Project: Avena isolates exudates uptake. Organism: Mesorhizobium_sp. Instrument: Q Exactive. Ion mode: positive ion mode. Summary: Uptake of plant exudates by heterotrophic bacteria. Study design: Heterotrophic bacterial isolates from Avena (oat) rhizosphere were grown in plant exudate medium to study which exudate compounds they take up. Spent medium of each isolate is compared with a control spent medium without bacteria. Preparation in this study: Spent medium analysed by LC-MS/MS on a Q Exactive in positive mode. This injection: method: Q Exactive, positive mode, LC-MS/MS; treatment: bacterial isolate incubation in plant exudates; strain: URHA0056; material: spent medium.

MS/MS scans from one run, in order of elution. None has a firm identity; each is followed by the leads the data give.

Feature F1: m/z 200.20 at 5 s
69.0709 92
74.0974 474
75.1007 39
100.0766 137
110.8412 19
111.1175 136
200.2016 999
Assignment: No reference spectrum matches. No formula scored well. Fragments with one fitting formula: 111.1175 C8H15+, 100.0766 C5H10NO+, 74.0974 C4H12N+, 69.0709 C5H9+.

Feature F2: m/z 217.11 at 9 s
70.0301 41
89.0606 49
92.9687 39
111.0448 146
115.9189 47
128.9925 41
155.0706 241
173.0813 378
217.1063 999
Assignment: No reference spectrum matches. No formula scored well.

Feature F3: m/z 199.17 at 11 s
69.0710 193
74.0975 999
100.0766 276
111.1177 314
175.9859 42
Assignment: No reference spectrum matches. No formula scored well. Fragments with one fitting formula: 111.1177 C8H15+.

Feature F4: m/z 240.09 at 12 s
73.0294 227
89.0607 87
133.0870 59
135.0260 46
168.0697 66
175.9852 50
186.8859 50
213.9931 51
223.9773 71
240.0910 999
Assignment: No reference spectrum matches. No formula scored well. Fragments with one fitting formula: 133.0870 C6H13O3+, 89.0607 C4H9O2+, 73.0294 C3H5O2+. Often a marker: 133.0870 (polyethylene glycol unit), 89.0607 (polyethylene glycol unit); isomers are possible.

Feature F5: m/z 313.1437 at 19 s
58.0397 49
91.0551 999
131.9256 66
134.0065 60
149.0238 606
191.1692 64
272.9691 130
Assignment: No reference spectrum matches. No formula scored well. Fragments with one fitting formula: 91.0551 C7H7+. Often a marker: 91.0551 (benzyl or tropylium); isomers are possible.

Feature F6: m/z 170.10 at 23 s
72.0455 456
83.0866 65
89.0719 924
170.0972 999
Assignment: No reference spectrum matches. No formula scored well. Fragments with one fitting formula: 83.0866 C6H11+.

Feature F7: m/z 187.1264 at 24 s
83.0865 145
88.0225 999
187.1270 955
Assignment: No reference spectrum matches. No formula scored well. Fragments with one fitting formula: 83.0865 C6H11+.

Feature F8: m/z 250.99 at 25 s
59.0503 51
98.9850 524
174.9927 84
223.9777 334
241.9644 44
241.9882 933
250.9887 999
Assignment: Reads as inorganic or metal-containing ion.

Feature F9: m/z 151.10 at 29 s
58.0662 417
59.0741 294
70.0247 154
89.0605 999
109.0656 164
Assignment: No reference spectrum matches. No formula scored well. Fragments with one fitting formula: 109.0656 C7H9O+.

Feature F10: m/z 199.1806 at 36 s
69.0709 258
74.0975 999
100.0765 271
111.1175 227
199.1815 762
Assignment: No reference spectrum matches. No formula scored well. Fragments with one fitting formula: 111.1175 C8H15+, 100.0765 C5H10NO+, 74.0975 C4H12N+, 69.0709 C5H9+.

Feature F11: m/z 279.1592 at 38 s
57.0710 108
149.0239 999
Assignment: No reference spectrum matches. No formula scored well.

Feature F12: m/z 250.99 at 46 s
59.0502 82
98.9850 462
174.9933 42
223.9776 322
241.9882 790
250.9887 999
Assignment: Reads as inorganic or metal-containing ion.

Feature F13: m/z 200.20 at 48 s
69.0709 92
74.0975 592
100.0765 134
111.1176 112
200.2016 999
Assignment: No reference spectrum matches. No formula scored well. Fragments with one fitting formula: 111.1176 C8H15+, 100.0765 C5H10NO+, 74.0975 C4H12N+, 69.0709 C5H9+.

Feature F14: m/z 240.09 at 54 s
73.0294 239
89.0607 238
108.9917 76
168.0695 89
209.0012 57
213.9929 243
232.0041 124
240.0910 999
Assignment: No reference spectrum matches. No formula scored well. Fragments with one fitting formula: 89.0607 C4H9O2+, 73.0294 C3H5O2+. Often a marker: 89.0607 (polyethylene glycol unit); isomers are possible.

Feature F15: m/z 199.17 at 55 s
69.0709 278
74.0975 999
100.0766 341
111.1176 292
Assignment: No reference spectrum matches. No formula scored well. Fragments with one fitting formula: 111.1176 C8H15+, 69.0709 C5H9+.

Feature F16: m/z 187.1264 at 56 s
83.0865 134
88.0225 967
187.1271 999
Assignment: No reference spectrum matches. No formula scored well. Fragments with one fitting formula: 83.0865 C6H11+.
